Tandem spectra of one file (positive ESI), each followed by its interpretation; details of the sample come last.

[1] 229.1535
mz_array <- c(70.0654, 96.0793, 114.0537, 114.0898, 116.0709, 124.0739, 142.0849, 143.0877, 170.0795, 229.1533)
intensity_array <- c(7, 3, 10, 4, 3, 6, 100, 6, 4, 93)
ion <- c("C4H8N+", NA, "C5H8NO2+", NA, NA, "C7H10NO+", "C7H12NO2+ (loss of C4H9NO)", NA, "C8H12NO3+ (loss of C3H9N)", "precursor")
Annotation: Tentatively Tmap, CC(C(=O)N1CCCC1C(=O)[O-])[N+](C)(C)C (C11H21N2O3, [M]+). (p = 0.69). It comes off at 0.3 min.
Ranked candidates: Tmap, CC(C(=O)N1CCCC1C(=O)[O-])[N+](C)(C)C as [M]+ (69%) | C[N+](C)(C)CCC(=O)N1CCCC1C(=O)O as [M]+ (in silico) (3%) | something else (28%)

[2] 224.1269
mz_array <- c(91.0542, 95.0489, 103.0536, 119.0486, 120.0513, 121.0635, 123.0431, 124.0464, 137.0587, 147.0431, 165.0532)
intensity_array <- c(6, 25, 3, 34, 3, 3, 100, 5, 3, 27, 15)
ion <- c("C7H7+ benzyl/tropylium", "C6H7O+ from *c1ccc(O)cc1", NA, "C8H7O+", NA, NA, "C7H7O2+", NA, NA, "C9H7O2+ (loss of C3H11NO)", "C9H9O3+ from *C(Cc1ccc(O)cc1)C(=O)O")
Annotation: [M]+ of C12H18NO3, probably tyrosine betaine, C[N+](C)(C)C(Cc1ccc(O)cc1)C(=O)O. (p = 0.72). It comes off at 0.3 min.
Ranked candidates for C12H18NO3 [M]+: tyrosine betaine, C[N+](C)(C)C(Cc1ccc(O)cc1)C(=O)O (72%) | something else (28%)

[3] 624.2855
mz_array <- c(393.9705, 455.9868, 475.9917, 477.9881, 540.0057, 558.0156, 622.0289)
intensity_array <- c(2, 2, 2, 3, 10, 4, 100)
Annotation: The ion is C27H46NO15+. This ion alone may not settle the call. Some main peaks are unassigned, so the spectrum may be mixed. It comes off at 0.8 min.

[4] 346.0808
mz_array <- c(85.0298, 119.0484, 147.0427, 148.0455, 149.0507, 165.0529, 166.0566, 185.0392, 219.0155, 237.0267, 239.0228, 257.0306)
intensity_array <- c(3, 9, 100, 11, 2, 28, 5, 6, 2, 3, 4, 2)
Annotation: Formula: undetermined. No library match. It comes off at 2.0 min.

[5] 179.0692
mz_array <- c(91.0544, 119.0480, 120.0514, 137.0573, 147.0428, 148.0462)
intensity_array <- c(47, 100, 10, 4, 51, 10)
ion <- c("C7H7+ (loss of C3H4O3)", "C8H7O+ (loss of C2H4O2)", NA, NA, "C9H7O2+ (loss of CH4O)", NA)
Annotation: Tentatively Methyl 4-hydroxycinnamate, COC(=O)C=Cc1ccc(O)cc1 (C10H10O3, [M+H]+). (p = 0.68). It comes off at 4.5 min.
Ranked candidates for C10H10O3 [M+H]+: Methyl 4-hydroxycinnamate, COC(=O)C=Cc1ccc(O)cc1 (68%) | something else (32%)

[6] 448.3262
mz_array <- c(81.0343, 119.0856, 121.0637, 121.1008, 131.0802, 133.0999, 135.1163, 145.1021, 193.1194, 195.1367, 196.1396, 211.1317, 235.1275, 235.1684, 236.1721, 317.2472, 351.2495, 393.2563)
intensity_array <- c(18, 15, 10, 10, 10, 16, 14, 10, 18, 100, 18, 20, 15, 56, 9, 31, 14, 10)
ion <- c(NA, "C9H11+", "C8H9O+", "C9H13+", NA, "C10H13+", "C10H15+", NA, NA, "C12H19O2+", NA, "C12H19O3+", NA, "C15H23O2+", NA, "C21H33O2+", "C21H35O4+ (loss of C2H11NO3)", NA)
Annotation: C23H46NO7+; most likely C23H42O7 as [M+NH4]+. No structure assigned. This ion alone may not settle the call. (p = 0.89). It comes off at 5.4 min.

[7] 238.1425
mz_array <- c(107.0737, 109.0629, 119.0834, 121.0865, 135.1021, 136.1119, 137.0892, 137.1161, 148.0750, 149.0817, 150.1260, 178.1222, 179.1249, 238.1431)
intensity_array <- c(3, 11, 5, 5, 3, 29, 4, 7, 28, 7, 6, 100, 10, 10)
ion <- c(NA, NA, NA, NA, NA, "C9H14N+", NA, NA, "C9H10NO+ (loss of C4H10O2)", NA, "C10H16N+ (loss of C3H4O3)", "C11H16NO+ (loss of C2H4O2)", NA, "precursor")
Annotation: C13H20NO3+; most likely C13H19NO3 as [M+H]+. No structure assigned. (p = 0.89). It comes off at 5.5 min.

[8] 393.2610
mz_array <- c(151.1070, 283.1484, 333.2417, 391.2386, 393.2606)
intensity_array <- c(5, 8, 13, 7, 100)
ion <- c(NA, "C13H24NaO5+", "C21H33O3+ (loss of H5NaO2)", NA, "precursor")
Annotation: C21H38NaO5+; most likely C21H38O5 as [M+Na]+. No structure assigned. This scan alone may not settle the call. (p = 0.88). It comes off at 5.8 min.
Ranked candidates for C21H38O5 [M+Na]+: [(2R,4R)-2-acetyloxy-1-hydroxyheptadec-16-en-4-yl] acetate, C=CCCCCCCCCCCCC(CC(CO)OC(C)=O)OC(C)=O (7%) | 1,4r-diacetoxy-2r-hydroxy-n-heptadeca-16-ene, C=CCCCCCCCCCCCC(CC(O)COC(C)=O)OC(C)=O (3%) | something else (90%)

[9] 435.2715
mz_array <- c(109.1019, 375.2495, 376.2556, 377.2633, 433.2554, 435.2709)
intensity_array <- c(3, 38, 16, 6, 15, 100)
ion <- c(NA, "C21H36NaO4+ (loss of C2H4O2)", NA, "C21H38NaO4+ (loss of C2H2O2)", NA, "precursor")
Annotation: Tentative composition C23H40NaO6+. (p = 0.62). It comes off at 6.2 min.

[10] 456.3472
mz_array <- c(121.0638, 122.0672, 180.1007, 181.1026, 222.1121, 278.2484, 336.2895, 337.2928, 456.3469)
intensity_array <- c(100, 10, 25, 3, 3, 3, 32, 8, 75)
ion <- c("C8H9O+", NA, "C10H14NO2+", NA, NA, NA, "C21H38NO2+", NA, "precursor")
Annotation: C29H46NO3+; most likely C29H45NO3 as [M+H]+. No structure assigned. (p = 0.71). It comes off at 6.6 min.

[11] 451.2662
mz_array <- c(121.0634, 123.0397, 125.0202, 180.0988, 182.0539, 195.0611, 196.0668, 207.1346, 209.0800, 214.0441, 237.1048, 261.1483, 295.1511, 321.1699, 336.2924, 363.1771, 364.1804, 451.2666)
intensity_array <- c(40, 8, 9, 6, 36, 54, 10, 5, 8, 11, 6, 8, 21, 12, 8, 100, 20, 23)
ion <- c("C8H9O+", NA, "C4H6NaO3+", NA, NA, "C8H12NaO4+", NA, "C11H20NaO2+", "C11H13O4+", NA, NA, NA, NA, NA, NA, "C18H28NaO6+ (loss of C5H12O)", NA, NA)
Annotation: C23H40NaO7+; most likely C23H40O7 as [M+Na]+. No structure assigned. (p = 0.75). It comes off at 6.7 min.

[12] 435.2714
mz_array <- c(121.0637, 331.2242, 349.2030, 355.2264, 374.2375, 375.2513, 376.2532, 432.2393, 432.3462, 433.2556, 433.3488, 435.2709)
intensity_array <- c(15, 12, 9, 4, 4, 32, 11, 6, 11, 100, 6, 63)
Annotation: Tentative composition C23H40NaO6+. It comes off at 6.7 min.

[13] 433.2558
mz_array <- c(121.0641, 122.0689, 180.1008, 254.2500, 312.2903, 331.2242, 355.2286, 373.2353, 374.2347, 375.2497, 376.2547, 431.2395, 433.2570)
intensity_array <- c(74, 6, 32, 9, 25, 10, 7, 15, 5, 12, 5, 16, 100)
ion <- c("C8H9O+", NA, NA, NA, NA, NA, NA, NA, NA, NA, NA, NA, "precursor")
Annotation: C23H38NaO6+; most likely C23H38O6 as [M+Na]+. No structure assigned. This scan alone may not settle the call. (p = 0.87). It comes off at 6.8 min.

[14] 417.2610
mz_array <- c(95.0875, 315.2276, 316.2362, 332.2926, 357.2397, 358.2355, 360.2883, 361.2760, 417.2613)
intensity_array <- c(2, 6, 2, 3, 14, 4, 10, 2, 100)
ion <- c(NA, "C19H32NaO2+", NA, NA, NA, NA, NA, NA, "precursor")
Annotation: C23H38NaO5+; most likely C23H38O5 as [M+Na]+. No structure assigned. This scan alone may not settle the call. (p = 0.90). It comes off at 6.9 min.

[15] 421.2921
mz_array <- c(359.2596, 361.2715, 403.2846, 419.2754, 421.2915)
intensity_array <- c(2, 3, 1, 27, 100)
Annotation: Tentative composition C25H41O5+. It comes off at 7.0 min.

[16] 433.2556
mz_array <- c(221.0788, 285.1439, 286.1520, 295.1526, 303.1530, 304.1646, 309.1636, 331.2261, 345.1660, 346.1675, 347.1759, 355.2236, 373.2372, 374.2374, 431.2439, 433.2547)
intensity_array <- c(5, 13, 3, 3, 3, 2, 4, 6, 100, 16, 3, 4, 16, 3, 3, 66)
ion <- c("C12H13O4+", "C16H22NaO3+", NA, NA, NA, NA, "C15H26NaO5+", "C21H31O3+", "C18H26NaO5+ (loss of C5H12O)", NA, NA, NA, "C23H33O4+ (loss of H5NaO2)", NA, NA, "precursor")
Annotation: C23H38NaO6+; most likely C23H38O6 as [M+Na]+. No structure assigned. This scan alone may not settle the call. (p = 0.85). It comes off at 7.0 min.

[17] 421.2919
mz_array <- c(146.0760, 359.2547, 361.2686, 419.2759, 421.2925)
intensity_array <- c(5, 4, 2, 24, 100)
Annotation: Tentative composition C25H41O5+. This scan alone may not settle the call. It comes off at 7.0 min.

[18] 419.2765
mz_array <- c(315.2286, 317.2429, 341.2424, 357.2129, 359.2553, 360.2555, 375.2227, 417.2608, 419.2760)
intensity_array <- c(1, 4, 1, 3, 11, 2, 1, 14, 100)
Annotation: C23H40NaO5+; most likely C23H40O5 as [M+Na]+. No structure assigned. It comes off at 7.1 min.

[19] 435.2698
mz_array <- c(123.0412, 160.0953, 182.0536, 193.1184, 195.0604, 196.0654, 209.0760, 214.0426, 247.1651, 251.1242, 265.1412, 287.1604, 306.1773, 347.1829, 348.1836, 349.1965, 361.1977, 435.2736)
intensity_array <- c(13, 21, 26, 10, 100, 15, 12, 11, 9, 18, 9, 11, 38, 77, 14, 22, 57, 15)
ion <- c("C5H8NaO2+", NA, NA, "C10H18NaO2+", "C8H12NaO4+", NA, "C9H14NaO4+", NA, "C14H24NaO2+", "C12H20NaO4+", NA, "C16H24NaO3+", NA, "C18H28NaO5+ (loss of C5H12O)", NA, NA, "C19H30NaO5+ (loss of C4H10O)", "precursor")
Annotation: Tentative composition C23H40NaO6+. This scan alone may not settle the call. (p = 0.72). It comes off at 7.2 min.

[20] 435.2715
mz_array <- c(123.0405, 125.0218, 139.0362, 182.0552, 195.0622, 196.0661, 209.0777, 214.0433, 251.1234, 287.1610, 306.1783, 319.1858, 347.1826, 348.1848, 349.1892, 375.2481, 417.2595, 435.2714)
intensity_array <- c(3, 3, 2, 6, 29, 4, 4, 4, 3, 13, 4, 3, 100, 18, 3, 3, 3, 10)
ion <- c(NA, NA, NA, NA, "C8H12NaO4+", NA, NA, NA, NA, "C16H24NaO3+", NA, NA, "C18H28NaO5+ (loss of C5H12O)", NA, NA, NA, NA, "precursor")
Annotation: C23H40NaO6+; most likely C23H40O6 as [M+Na]+. No structure assigned. (p = 0.73). It comes off at 7.2 min.

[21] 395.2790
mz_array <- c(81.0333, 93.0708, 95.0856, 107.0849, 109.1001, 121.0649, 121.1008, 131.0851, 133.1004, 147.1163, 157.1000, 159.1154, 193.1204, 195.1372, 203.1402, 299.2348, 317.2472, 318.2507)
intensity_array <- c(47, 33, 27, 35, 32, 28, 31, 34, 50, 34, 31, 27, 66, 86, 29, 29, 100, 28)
ion <- c("C5H5O+", NA, "C7H11+", "C8H11+", "C8H13+", "C8H9O+", "C9H13+", "C10H11+", "C10H13+", "C11H15+", "C12H13+", "C12H15+", "C12H17O2+", "C12H19O2+", NA, "C21H31O+ (loss of C2H8O4)", "C21H33O2+ (loss of C2H6O3)", NA)
Annotation: Tentative composition C23H39O5+. (p = 0.78). It comes off at 7.3 min.

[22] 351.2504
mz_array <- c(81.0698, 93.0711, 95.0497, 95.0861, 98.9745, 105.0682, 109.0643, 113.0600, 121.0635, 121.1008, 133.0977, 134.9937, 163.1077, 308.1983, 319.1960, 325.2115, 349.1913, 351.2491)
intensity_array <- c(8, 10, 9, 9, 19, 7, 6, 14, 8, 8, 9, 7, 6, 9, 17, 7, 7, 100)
ion <- c("C6H9+", NA, "C6H7O+", "C7H11+", NA, "C8H9+", "C7H9O+", "C6H9O2+", "C8H9O+", "C9H13+", NA, NA, "C9H16NaO+", NA, NA, NA, NA, "precursor")
Annotation: The ion is C19H36NaO4+. This ion alone may not settle the call. (p = 0.97). It comes off at 7.5 min.

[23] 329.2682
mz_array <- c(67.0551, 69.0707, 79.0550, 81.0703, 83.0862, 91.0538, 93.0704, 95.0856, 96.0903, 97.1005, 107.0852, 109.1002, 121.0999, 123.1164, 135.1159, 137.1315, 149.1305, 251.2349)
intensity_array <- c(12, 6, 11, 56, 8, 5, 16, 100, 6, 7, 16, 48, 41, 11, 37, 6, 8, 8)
ion <- c(NA, NA, NA, "C6H9+", "C6H11+", "C7H7+", "C7H9+", "C7H11+", NA, "C7H13+", "C8H11+", "C8H13+", "C9H13+", "C9H15+", "C10H15+", "C10H17+", "C11H17+", "C17H31O+ (loss of C2H6O3)")
Annotation: Tentatively 1,2-dihydroxyheptadec-16-en-4-yl acetate, C=CCCCCCCCCCCCC(CC(O)CO)OC(C)=O or a related isomer (C19H36O4, [M+H]+). Class: Fatty Acyls. (p = 0.69). It comes off at 7.5 min.
Ranked candidates for C19H36O4 [M+H]+: Avocadene 1-acetate, C=CCCCCCCCCCCCC(O)CC(O)COC(C)=O (30%) | 1,5-dihydroxyheptadec-16-en-3-yl acetate, C=CCCCCCCCCCCC(O)CC(CCO)OC(C)=O (11%) | 1,2-dihydroxyheptadec-16-en-4-yl acetate, C=CCCCCCCCCCCCC(CC(O)CO)OC(C)=O (7%) | [(3R,5R)-1,3-dihydroxyheptadec-16-en-5-yl] acetate, C=CCCCCCCCCCCC(CC(O)CCO)OC(C)=O (7%) | 3,5-dihydroxyheptadec-16-enyl acetate, C=CCCCCCCCCCCC(O)CC(O)CCOC(C)=O (4%) | something else (41%)

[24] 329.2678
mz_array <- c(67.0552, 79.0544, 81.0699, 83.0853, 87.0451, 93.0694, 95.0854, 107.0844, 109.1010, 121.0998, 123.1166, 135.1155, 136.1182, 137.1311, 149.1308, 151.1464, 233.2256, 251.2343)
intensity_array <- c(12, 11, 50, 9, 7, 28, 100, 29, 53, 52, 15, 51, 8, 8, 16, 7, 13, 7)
ion <- c(NA, "C6H7+", "C6H9+", "C6H11+", NA, "C7H9+", "C7H11+", "C8H11+", "C8H13+", "C9H13+", "C9H15+", "C10H15+", NA, "C10H17+", "C11H17+", "C11H19+", "C17H29+ (loss of C2H8O4)", "C17H31O+ (loss of C2H6O3)")
Annotation: Tentatively 1,2-dihydroxyheptadec-16-en-4-yl acetate, C=CCCCCCCCCCCCC(CC(O)CO)OC(C)=O or a related isomer (C19H36O4, [M+H]+). (p = 0.69). It comes off at 7.6 min.
Ranked candidates for C19H36O4 [M+H]+: Avocadene 1-acetate, C=CCCCCCCCCCCCC(O)CC(O)COC(C)=O (30%) | 1,5-dihydroxyheptadec-16-en-3-yl acetate, C=CCCCCCCCCCCC(O)CC(CCO)OC(C)=O (11%) | 1,2-dihydroxyheptadec-16-en-4-yl acetate, C=CCCCCCCCCCCCC(CC(O)CO)OC(C)=O (7%) | [(3R,5R)-1,3-dihydroxyheptadec-16-en-5-yl] acetate, C=CCCCCCCCCCCC(CC(O)CCO)OC(C)=O (7%) | 3,5-dihydroxyheptadec-16-enyl acetate, C=CCCCCCCCCCCC(O)CC(O)CCOC(C)=O (4%) | something else (41%)

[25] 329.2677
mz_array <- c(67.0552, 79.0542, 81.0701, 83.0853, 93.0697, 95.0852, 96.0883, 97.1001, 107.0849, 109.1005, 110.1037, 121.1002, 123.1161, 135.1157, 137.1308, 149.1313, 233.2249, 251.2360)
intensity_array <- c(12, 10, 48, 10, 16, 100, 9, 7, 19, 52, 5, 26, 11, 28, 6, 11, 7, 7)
ion <- c(NA, "C6H7+", "C6H9+", "C6H11+", "C7H9+", "C7H11+", NA, "C7H13+", "C8H11+", "C8H13+", NA, "C9H13+", "C9H15+", "C10H15+", "C10H17+", "C11H17+", "C17H29+ (loss of C2H8O4)", "C17H31O+ (loss of C2H6O3)")
Annotation: Tentatively Avocadene 1-acetate, C=CCCCCCCCCCCCC(O)CC(O)COC(C)=O or a related isomer (C19H36O4, [M+H]+). (p = 0.67). It comes off at 7.7 min.
Ranked candidates for C19H36O4 [M+H]+: Avocadene 1-acetate, C=CCCCCCCCCCCCC(O)CC(O)COC(C)=O (67%) | [(3R,5R)-1,3-dihydroxyheptadec-16-en-5-yl] acetate, C=CCCCCCCCCCCC(CC(O)CCO)OC(C)=O (7%) | 3,5-dihydroxyheptadec-16-enyl acetate, C=CCCCCCCCCCCC(O)CC(O)CCOC(C)=O (5%) | 1,5-dihydroxyheptadec-16-en-3-yl acetate, C=CCCCCCCCCCCC(O)CC(CCO)OC(C)=O (4%) | something else (17%)

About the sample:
Source given for the study: food metagenome
Instrument: maXis
Preparation in this study: Standard ethanol extraction of food; C18 reversed-phase UHPLC, Bruker maXis Impact QTOF, positive polarity LC-MS/MS.
Method: C18 UHPLC, positive mode, maXis Impact
Material: Avocado_raw
Extract: ethanol
Title: GFOP - Food - plate26 fruit/veg mixed
